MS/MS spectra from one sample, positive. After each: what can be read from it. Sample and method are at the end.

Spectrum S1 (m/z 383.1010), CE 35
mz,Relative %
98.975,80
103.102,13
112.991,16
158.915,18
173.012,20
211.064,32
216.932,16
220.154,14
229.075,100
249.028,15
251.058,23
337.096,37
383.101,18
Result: Probably not a sample metabolite as such: calcium adduct ion, CaC16H23O8+. This scan alone may not settle the call. It comes off at 9.2 min.

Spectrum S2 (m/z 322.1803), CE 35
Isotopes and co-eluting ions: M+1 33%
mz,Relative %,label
60.081,11,C3H10N+
120.081,5,C8H10N+
141.070,100,C11H9+ (loss of C10H15NO2)
218.905,2,
276.197,9,
322.181,2,precursor
Result: [M+H]+ of C21H23NO2; a weak lead is Carboxyterbinafine, CN(CC=CC#CC(C)(C)C(=O)O)Cc1cccc2ccccc12 or something close to it. It comes off at 9.2 min.
Structure candidates for C21H23NO2 [M+H]+, most likely first: 39% Carboxyterbinafine, CN(CC=CC#CC(C)(C)C(=O)O)Cc1cccc2ccccc12; 5% 2-(3,4-dimethoxyphenyl)-N-(naphthalen-1-ylmethyl)ethanamine, COc1ccc(CCNCc2cccc3ccccc23)cc1OC; 56% something else

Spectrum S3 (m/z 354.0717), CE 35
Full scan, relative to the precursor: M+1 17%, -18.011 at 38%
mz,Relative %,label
80.050,6,
82.065,3,
105.971,3,
108.045,16,
110.060,75,C6H8NO+
121.052,4,
123.982,4,
126.055,100,C6H8NO2+ from *c1[nH]ccc(=O)c1OC
134.998,5,
136.039,2,
138.055,82,C7H8NO2+ from *Cc1[nH]ccc(=O)c1OC
139.063,5,
140.017,4,
156.066,20,
170.027,78,
179.024,3,
185.052,32,C8H7F2N2O+ from *c1nc2ccc(OC(F)F)cc2[nH]1
193.003,2,
197.077,3,
231.040,2,
251.009,10,C11H5F2N2OS+ (loss of C4H9NO2)
306.068,5,C14H10F2N3O3+ (loss of CH4S)
320.084,3,
321.092,6,
354.072,89,precursor
Result: Likely 4'-O-Demethyl pantoprazole sulfide, COc1c(CSc2nc3ccc(OC(F)F)cc3[nH]2)[nH]ccc1=O (C15H13F2N3O3S, [M+H]+). Class: Benzimidazoles. It comes off at 9.2 min.
Structure candidates for C15H13F2N3O3S [M+H]+, most likely first: 70% 4'-O-Demethyl pantoprazole sulfide, COc1c(CSc2nc3ccc(OC(F)F)cc3[nH]2)[nH]ccc1=O; 30% something else

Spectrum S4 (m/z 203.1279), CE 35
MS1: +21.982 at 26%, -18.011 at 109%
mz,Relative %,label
55.054,100,C4H7+ (loss of C6H12O4)
56.965,12,
62.936,23,
67.054,11,C5H7+ (loss of C5H12O4)
69.070,15,C5H9+ (loss of C5H10O4)
79.054,16,C6H7+ (loss of C4H12O4)
80.946,22,
81.070,12,C6H9+ (loss of C4H10O4)
83.086,20,C6H11+ (loss of C4H8O4)
84.960,35,
97.101,62,C7H13+ (loss of C3H6O4)
107.086,17,C8H11+ (loss of C2H8O4)
108.941,54,
110.957,40,
111.081,8,C7H11O+ (loss of C3H8O3)
124.936,11,
125.096,53,C8H13O+ (loss of C2H6O3)
138.952,6,
142.946,10,
145.026,7,
153.091,9,C9H13O2+ (loss of CH6O2)
156.962,7,
Result: Ion C10H19O4+, likely [M+H]+ of C10H18O4; structure open. It comes off at 9.2 min.
Structure candidates for C10H18O4 [M+H]+, most likely first: 49% COC(=O)CCCCCCCC(=O)O; 51% something else

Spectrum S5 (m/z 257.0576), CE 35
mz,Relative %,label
55.054,9,C4H7+
56.965,22,
57.058,7,
83.958,8,
84.960,19,
91.054,52,C7H7+ (loss of C4H7O5P)
95.049,12,C6H7O+ (loss of C5H7O4P)
107.049,12,C7H7O+ (loss of C4H7O4P)
115.054,32,C9H7+ (loss of C2H7O5P)
116.062,23,C9H8+•
117.070,16,C9H9+ (loss of C2H5O5P)
129.070,21,C10H9+ (loss of CH5O5P)
131.049,34,C9H7O+ (loss of C2H7O4P)
131.086,71,C10H11+ (loss of CH3O5P)
133.101,9,C10H13+ (loss of CHO5P)
133.833,9,
141.070,20,C11H9+ (loss of H5O5P)
144.057,57,C10H8O+•
159.080,100,C11H11O+ (loss of H3PO4)
168.088,8,
169.076,16,
199.064,8,
215.023,15,
217.075,17,
229.075,42,
239.064,36,
247.085,68,
Result: Best ion formula, uncertain: C11H14O5P+. The spectrum may be mixed. It comes off at 9.2 min.

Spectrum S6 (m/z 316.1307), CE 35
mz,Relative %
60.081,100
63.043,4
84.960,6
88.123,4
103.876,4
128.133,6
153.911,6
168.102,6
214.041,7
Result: Formula candidates: C14H23NO5P+ 0.51. If right, neutral C14H22NO5P, [M+H]+. If C14H23NO5P+: main product ions: 168.102 C9H14NO2+, 60.081 C3H10N+. It comes off at 9.2 min.

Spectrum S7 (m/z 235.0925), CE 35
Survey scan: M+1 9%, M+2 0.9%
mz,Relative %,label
56.050,61,C3H6N+ (loss of C5H9NO6)
60.045,3,
74.060,8,C3H8NO+ (loss of C5H7NO5)
86.060,12,C4H8NO+ (loss of C4H7NO5)
88.040,5,C3H6NO2+ (loss of C5H9NO4)
102.055,100,C4H8NO2+ from *CCNCC(=O)O
114.055,7,C5H8NO2+ (loss of C3H7NO4)
132.066,32,C5H10NO3+ (loss of C3H5NO3)
143.082,2,
160.061,25,C6H10NO4+ from *CCN(CC(=O)O)CC(=O)O
189.087,11,C7H13N2O4+ (loss of CH2O2)
217.082,5,C8H13N2O5+ (loss of H2O)
235.093,10,precursor
Result: Likely Ethylenediaminetriacetic acid, O=C(O)CNCCN(CC(=O)O)CC(=O)O (C8H14N2O6, [M+H]+). It comes off at 9.2 min.
Structure candidates for C8H14N2O6 [M+H]+, most likely first: 71% Ethylenediaminetriacetic acid, O=C(O)CNCCN(CC(=O)O)CC(=O)O; 29% something else

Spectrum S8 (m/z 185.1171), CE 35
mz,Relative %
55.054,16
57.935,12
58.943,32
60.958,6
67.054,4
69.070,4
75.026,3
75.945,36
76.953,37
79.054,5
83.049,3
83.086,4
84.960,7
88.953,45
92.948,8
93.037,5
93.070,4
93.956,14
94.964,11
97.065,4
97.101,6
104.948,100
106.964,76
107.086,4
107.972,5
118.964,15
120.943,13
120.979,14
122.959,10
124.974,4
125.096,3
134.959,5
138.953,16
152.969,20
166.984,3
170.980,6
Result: The ion is C10H17O3+. This ion alone may not settle the call. Some main peaks are unassigned, so the spectrum may be mixed. The spectrum may be mixed. It comes off at 9.2 min.

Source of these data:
MS platform: Thermo Orbitrap ID-X tribrid
Study design: Plasma metabolomics of adult COVID-19 patients to find metabolite changes linked to disease severity (non-severe outpatients versus severe hospitalized patients).
Run type: pooled QC
Sample: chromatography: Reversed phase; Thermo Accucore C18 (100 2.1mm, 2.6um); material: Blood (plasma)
Dataset: Metabolomics of COVID patients
